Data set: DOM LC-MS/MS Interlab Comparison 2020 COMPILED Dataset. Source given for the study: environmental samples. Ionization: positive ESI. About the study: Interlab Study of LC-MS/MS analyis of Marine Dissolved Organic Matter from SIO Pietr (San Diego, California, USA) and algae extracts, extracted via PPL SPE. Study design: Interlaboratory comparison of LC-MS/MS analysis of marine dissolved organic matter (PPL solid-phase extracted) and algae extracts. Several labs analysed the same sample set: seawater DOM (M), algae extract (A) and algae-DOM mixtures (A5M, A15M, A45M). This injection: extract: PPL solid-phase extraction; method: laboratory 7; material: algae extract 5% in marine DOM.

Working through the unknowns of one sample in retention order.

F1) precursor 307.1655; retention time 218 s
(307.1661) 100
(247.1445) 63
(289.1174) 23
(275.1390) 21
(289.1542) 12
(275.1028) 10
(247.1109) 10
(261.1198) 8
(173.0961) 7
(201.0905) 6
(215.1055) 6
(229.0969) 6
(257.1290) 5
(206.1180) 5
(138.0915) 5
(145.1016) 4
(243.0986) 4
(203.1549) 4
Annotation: Tentative composition C16H23N2O4+. Confidence 0.75.
Annotated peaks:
  307.1661: C16H23N2O4+ (precursor)
  275.1390: C15H19N2O3+ loss of CH4O
  257.1290: C15H17N2O2+ loss of CH6O2
  247.1445: C14H19N2O2+ loss of C2H4O2
  229.0969: C13H13N2O2+ loss of C3H10O2
  206.1180: C12H16NO2+
  203.1549: C13H19N2+
  173.0961: C12H13O+
  145.1016: C11H13+
  138.0915: C8H12NO+

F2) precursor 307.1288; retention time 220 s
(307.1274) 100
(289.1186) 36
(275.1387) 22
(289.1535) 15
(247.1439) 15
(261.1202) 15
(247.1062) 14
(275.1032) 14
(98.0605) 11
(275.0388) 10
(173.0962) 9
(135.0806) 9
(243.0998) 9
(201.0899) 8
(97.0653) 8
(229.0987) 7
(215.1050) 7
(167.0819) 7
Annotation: Precursor loses H2O to 289.1186, CH4O to 275.1032. By mass alone: 173.0962 C12H13O+, 167.0819 C8H11N2O2+, 135.0806 C9H11O+, 98.0605 C5H8NO+, 97.0653 C6H9O+.

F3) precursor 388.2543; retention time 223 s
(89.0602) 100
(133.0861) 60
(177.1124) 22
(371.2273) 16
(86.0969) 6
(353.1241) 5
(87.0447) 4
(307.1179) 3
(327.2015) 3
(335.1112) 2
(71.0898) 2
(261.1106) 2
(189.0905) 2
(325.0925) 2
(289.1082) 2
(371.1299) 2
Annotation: [M+NH4]+ of C16H34O9, probably Octaethylene glycol, OCCOCCOCCOCCOCCOCCOCCOCCO. Likely class: Organooxygen compounds. Confidence 0.88.
Annotated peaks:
  177.1124: C8H17O4+
  133.0861: C6H13O3+
  89.0602: C4H9O2+
  87.0447: C4H7O2+
Chance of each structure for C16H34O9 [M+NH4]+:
  Octaethylene glycol, OCCOCCOCCOCCOCCOCCOCCOCCO (0.88)
  something else (0.12)

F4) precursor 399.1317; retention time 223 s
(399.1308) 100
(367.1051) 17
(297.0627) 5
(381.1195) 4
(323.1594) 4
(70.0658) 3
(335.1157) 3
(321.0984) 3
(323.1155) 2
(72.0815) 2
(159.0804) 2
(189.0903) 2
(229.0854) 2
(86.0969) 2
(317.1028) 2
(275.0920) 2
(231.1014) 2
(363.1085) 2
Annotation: Precursor loses CH2O2 + H2O to 335.1157. By mass alone: 86.0969 C5H12N+, 70.0658 C4H8N+. Often a marker: 70.0658 (proline immonium); isomers are possible.

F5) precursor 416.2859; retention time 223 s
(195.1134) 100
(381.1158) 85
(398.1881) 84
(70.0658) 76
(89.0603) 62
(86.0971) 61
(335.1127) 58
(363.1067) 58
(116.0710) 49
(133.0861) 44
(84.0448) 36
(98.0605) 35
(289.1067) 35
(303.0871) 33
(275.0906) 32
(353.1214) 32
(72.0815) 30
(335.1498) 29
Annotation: Tentative composition C18H42NO9+. A better scan would help confirm this.

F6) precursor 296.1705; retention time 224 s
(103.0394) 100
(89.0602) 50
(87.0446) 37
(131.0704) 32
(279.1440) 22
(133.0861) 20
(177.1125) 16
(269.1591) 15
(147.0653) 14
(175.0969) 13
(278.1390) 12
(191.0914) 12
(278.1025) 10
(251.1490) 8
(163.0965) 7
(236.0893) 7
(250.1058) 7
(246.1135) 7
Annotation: [M+NH4]+ of C12H22O7; best candidate, uncertain: 1,4,7,10,13,16-hexaoxacyclooctadecan-2-one, O=C1COCCOCCOCCOCCOCCO1. Confidence 0.64.
Annotated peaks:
  279.1440: C12H23O7+ loss of NH3
  251.1490: C11H23O6+ loss of CH3NO
  191.0914: C8H15O5+
  177.1125: C8H17O4+
  175.0969: C8H15O4+
  163.0965: C7H15O4+
  147.0653: C6H11O4+
  133.0861: C6H13O3+
  131.0704: C6H11O3+
  103.0394: C4H7O3+
  89.0602: C4H9O2+
  87.0446: C4H7O2+
Chance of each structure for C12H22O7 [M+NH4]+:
  1,4,7,10,13,16-hexaoxacyclooctadecan-2-one, O=C1COCCOCCOCCOCCOCCO1 (0.64)
  something else (0.36)

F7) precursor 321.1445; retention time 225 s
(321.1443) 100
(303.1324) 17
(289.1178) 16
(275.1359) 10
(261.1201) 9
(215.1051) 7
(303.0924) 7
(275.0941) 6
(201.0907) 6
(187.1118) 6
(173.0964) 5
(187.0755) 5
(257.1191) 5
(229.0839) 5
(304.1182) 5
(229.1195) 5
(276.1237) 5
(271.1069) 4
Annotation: Composition C16H21N2O5+; not identified further.

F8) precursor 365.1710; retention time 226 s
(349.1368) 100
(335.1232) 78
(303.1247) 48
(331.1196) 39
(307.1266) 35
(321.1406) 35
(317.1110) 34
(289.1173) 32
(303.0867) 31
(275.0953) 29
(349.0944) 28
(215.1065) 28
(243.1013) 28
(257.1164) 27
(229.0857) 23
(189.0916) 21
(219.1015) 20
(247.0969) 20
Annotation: Tentative composition C18H25N2O6+. A better scan would help confirm this.

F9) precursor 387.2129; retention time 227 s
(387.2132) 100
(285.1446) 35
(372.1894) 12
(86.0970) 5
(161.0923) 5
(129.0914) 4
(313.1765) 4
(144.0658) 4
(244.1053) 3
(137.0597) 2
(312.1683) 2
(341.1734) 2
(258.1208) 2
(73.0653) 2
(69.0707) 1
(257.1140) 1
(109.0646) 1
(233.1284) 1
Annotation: By mass alone: 161.0923 C6H13N2O3+, 144.0658 C6H10NO3+, 129.0914 C7H13O2+, 86.0970 C5H12N+. Ranked ion formulas (unconfirmed): C18H31N2O7+ 0.50.

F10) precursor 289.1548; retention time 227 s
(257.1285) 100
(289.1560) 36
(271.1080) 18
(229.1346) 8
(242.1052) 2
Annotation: [M+H]+ of C16H20N2O3; a weak lead is COC(=O)c1ccc(C)cc1C1=NC(C)(C(C)C)C(=O)N1 or something close to it. Confidence 0.67.
Annotated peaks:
  289.1560: C16H21N2O3+ (precursor)
  257.1285: C15H17N2O2+ loss of CH4O
  229.1346: C14H17N2O+ loss of C2H4O2
Chance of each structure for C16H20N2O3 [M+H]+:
  COC(=O)c1ccc(C)cc1C1=NC(C)(C(C)C)C(=O)N1 (0.33)
  Imazamethabenz methyl (meta), COC(=O)c1cc(C)ccc1C1=NC(C)(C(C)C)C(=O)N1 (0.16)
  Rollipyrrole, C=CC1=C(C)C(=O)NC1(C=C1NC(=O)C(CC)=C1C)OC (0.06)
  CCC1=C(C)C(=O)NC1=Cc1[nH]c(C)c(C(=O)OC)c1C (0.04)
  something else (0.41)

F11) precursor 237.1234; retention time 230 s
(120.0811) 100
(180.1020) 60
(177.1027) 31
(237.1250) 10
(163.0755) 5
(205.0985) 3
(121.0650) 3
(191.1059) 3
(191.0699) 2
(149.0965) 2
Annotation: [M+H]+ of C12H16N2O3; a weak lead is methyl (2S)-2-[(2-aminoacetyl)amino]-3-phenylpropanoate, COC(=O)C(Cc1ccccc1)NC(=O)CN or something close to it. Likely class: Carboxylic acids and derivatives. Confidence 0.52.
Annotated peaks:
  237.1250: C12H17N2O3+ (precursor)
  180.1020: C10H14NO2+ loss of C2H3NO
  177.1027: C10H13N2O+ loss of C2H4O2
  163.0755: C10H11O2+ loss of C2H6N2O
  120.0811: C8H10N+
Chance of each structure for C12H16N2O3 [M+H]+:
  methyl (2S)-2-[(2-aminoacetyl)amino]-3-phenylpropanoate, COC(=O)C(Cc1ccccc1)NC(=O)CN (0.43)
  something else (0.57)

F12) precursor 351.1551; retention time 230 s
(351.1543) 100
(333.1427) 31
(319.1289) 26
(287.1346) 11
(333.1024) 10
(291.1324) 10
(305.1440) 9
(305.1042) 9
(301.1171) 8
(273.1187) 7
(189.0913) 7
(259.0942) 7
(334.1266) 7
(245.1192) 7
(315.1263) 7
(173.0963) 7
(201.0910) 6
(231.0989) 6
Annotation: Tentative composition C17H23N2O6+.

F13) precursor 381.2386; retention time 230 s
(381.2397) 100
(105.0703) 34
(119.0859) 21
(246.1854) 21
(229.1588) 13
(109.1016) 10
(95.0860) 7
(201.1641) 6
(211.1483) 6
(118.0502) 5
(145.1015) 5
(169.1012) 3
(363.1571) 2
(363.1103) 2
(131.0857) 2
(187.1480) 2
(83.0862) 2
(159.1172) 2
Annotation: Tentative composition C20H33N2O5+. Another ion of the same compound would help confirm this. Confidence 0.79.
Annotated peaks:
  381.2397: C20H33N2O5+ (precursor)
  246.1854: C16H24NO+
  229.1588: C16H21O+
  201.1641: C15H21+
  187.1480: C14H19+
  169.1012: C13H13+
  159.1172: C12H15+
  145.1015: C11H13+
  131.0857: C10H11+
  119.0859: C9H11+
  118.0502: C4H8NO3+
  109.1016: C8H13+
  105.0703: C8H9+
  95.0860: C7H11+
  83.0862: C6H11+

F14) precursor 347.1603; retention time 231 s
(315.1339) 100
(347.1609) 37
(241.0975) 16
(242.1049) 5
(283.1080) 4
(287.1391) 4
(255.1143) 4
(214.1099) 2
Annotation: Composition C18H23N2O5+; not identified further.

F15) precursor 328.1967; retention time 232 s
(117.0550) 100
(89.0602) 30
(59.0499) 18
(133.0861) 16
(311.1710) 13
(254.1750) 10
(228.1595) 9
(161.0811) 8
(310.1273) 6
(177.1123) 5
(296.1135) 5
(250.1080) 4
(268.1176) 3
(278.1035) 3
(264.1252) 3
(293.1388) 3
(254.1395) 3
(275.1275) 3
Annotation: [M+NH4]+ of C13H26O8; best candidate, uncertain: COC(=O)COCCOCCOCCOCCOCCO. Likely class: Carboxylic acids and derivatives. Confidence 0.69.
Annotated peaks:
  311.1710: C13H27O8+ loss of NH3
  228.1595: C12H22NO3+
  177.1123: C8H17O4+
  161.0811: C7H13O4+
  133.0861: C6H13O3+
  117.0550: C5H9O3+
  89.0602: C4H9O2+
  59.0499: C3H7O+
Chance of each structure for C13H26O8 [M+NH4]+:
  COC(=O)COCCOCCOCCOCCOCCO (0.69)
  something else (0.31)
